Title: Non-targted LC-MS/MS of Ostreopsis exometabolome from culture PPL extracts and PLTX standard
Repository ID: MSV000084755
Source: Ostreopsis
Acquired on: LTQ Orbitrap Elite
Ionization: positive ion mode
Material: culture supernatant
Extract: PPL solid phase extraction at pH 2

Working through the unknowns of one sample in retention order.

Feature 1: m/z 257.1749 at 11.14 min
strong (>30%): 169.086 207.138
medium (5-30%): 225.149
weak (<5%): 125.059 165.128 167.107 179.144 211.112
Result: Likely formula C14H24O4 ([M+H]+, ion C14H25O4+). Confidence 0.82.
Annotated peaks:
169.086: C9H13O3+ (loss of C5H12O)
207.138: C13H19O2+ (loss of CH6O2)
225.149: C13H21O3+ (loss of CH4O)

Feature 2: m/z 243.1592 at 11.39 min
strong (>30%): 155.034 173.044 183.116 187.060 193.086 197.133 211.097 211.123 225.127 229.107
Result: Tentative composition C13H23O4+. Another ion of the same compound would help confirm this.

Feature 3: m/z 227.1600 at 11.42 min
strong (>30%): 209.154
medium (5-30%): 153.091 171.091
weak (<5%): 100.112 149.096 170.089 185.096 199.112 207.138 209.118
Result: Not annotated.

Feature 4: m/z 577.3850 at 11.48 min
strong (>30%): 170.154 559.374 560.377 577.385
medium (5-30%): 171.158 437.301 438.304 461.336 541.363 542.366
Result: Tentative composition C32H53N2O7+. Confidence 0.66.
Annotated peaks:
170.154: C10H20NO+
437.301: C24H41N2O5+
461.336: C27H45N2O4+
541.363: C32H49N2O5+ (loss of 2 H2O)
559.374: C32H51N2O6+ (loss of H2O)
577.385: C32H53N2O7+ precursor

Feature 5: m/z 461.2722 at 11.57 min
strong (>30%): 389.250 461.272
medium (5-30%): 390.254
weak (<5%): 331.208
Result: Likely formula C21H42O9 ([M+Na]+, ion C21H42NaO9+). Confidence 0.78.
Possible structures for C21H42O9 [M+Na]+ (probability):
CC(O)COC(C)COC(C)COC(C)COC(C)COC(C)COCCC(=O)O 0.24
CC(O)COC(C)COC(C)COC(C)COC(C)COC(C)COC(C)C(=O)O (in silico) 0.11
other 0.65
Annotated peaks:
389.250: C18H38NaO7+ (loss of C3H4O2)
461.272: C21H42NaO9+ precursor

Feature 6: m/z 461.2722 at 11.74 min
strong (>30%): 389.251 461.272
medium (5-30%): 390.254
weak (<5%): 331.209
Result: Likely formula C21H42O9 ([M+Na]+, ion C21H42NaO9+). Confidence 0.78.
Possible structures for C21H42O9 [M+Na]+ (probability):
CC(O)COC(C)COC(C)COC(C)COC(C)COC(C)COCCC(=O)O 0.24
CC(O)COC(C)COC(C)COC(C)COC(C)COC(C)COC(C)C(=O)O (in silico) 0.11
other 0.65
Annotated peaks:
389.251: C18H38NaO7+ (loss of C3H4O2)
461.272: C21H42NaO9+ precursor

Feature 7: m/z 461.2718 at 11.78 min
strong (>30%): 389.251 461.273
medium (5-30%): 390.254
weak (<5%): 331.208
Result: Likely formula C21H42O9 ([M+Na]+, ion C21H42NaO9+). Confidence 0.78.
Possible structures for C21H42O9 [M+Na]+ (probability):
CC(O)COC(C)COC(C)COC(C)COC(C)COC(C)COCCC(=O)O 0.24
CC(O)COC(C)COC(C)COC(C)COC(C)COC(C)COC(C)C(=O)O (in silico) 0.11
other 0.65
Annotated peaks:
389.251: C18H38NaO7+ (loss of C3H4O2)
461.273: C21H42NaO9+ precursor

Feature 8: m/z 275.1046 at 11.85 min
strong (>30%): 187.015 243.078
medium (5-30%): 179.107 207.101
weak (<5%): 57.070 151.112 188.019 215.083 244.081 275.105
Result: Reads as metal adduct ion. Confidence 0.57.

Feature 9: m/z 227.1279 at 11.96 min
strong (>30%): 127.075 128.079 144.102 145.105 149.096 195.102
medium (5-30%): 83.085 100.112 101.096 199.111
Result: Likely formula C12H18O4 ([M+H]+, ion C12H19O4+).

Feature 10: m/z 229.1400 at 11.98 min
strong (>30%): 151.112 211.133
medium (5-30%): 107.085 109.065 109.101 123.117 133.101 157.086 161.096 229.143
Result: Small ions: 157.086 C8H13O3+.

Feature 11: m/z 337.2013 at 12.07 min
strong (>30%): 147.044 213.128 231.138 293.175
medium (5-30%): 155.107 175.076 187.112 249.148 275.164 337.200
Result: Tentative composition C19H29O5+. Confidence 0.78.
Annotated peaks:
147.044: C9H7O2+
155.107: C9H15O2+
175.076: C11H11O2+
187.112: C13H15O+
231.138: C15H19O2+
249.148: C15H21O3+ (loss of C4H8O2)
275.164: C17H23O3+ (loss of C2H6O2)
293.175: C17H25O4+ (loss of C2H4O)
337.200: C19H29O5+ precursor

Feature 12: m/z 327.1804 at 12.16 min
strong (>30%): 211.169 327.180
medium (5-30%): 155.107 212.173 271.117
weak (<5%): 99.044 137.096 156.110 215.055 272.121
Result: Tentative composition C17H27O6+. Another ion of the same compound would help confirm this. Confidence 0.80.
Annotated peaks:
155.107: C9H15O2+
211.169: C13H23O2+
271.117: C13H19O6+ (loss of C4H8)
327.180: C17H27O6+ precursor

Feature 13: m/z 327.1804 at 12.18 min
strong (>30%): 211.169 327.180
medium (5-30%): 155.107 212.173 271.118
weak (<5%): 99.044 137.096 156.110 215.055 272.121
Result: Likely formula C17H26O6 ([M+H]+, ion C17H27O6+). This scan alone may not settle the call. Confidence 0.79.
Annotated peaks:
155.107: C9H15O2+
211.169: C13H23O2+
271.118: C13H19O6+ (loss of C4H8)
327.180: C17H27O6+ precursor

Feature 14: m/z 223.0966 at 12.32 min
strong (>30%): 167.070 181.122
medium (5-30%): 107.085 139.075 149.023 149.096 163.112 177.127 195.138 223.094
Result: Likely formula C12H14O4 ([M+H]+, ion C12H15O4+). Confidence 0.91.
Annotated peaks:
107.085: C8H11+
139.075: C8H11O2+ (loss of C4H4O2)
149.023: C8H5O3+ (loss of C4H10O)
149.096: C10H13O+ (loss of C2H2O3)
167.070: C9H11O3+ (loss of C3H4O)
223.094: C12H15O4+ precursor

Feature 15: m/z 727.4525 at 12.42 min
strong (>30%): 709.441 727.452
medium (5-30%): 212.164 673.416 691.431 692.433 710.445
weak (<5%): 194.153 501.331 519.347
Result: Likely formula C41H62N2O9 ([M+H]+, ion C41H63N2O9+). Confidence 0.76.
Annotated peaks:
194.153: C12H20NO+
212.164: C12H22NO2+
501.331: C29H45N2O5+
519.347: C34H47O4+
691.431: C41H59N2O7+ (loss of 2 H2O)
709.441: C41H61N2O8+ (loss of H2O)
727.452: C41H63N2O9+ precursor
